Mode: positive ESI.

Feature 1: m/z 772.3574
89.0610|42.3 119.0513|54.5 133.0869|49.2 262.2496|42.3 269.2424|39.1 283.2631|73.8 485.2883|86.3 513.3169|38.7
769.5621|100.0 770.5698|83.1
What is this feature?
No confident formula. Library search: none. Retention 9.5 min.

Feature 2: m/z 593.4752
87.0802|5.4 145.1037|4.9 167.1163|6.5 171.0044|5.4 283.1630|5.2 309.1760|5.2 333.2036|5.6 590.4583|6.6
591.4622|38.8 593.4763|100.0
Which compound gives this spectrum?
No confident formula. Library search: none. Retention 9.5 min.

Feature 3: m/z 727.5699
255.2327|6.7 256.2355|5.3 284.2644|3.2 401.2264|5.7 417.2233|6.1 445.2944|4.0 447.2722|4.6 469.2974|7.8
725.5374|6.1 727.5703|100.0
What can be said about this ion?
No confident formula. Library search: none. Retention 9.6 min.

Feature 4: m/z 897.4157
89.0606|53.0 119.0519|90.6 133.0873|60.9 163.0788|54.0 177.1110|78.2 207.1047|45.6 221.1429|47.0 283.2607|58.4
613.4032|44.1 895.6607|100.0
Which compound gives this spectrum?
Small ions: 89.0606 C4H9O2+. Commonly read as 89.0606 (polyethylene glycol unit), though other structures fit. No confident formula. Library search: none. Retention 9.9 min.

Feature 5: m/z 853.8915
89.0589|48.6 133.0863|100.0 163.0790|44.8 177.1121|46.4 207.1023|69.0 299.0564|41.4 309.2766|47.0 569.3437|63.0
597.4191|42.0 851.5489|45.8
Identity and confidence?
Small ions: 89.0589 C4H9O2+. Commonly read as 89.0589 (polyethylene glycol unit), though other structures fit. No confident formula. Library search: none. Retention 9.9 min.

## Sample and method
Organism or sample type: Homo sapiens
Mass spectrometer: maXis
Study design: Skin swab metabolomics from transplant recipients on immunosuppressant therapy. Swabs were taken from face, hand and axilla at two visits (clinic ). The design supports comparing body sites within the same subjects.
Material: hand skin swab
Method: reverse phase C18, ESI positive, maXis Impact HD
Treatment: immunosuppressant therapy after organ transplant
Clinical group: transplant recipients, chronic illness
Extract: methanol 100%
Side: Right
Time: lab visit
Title: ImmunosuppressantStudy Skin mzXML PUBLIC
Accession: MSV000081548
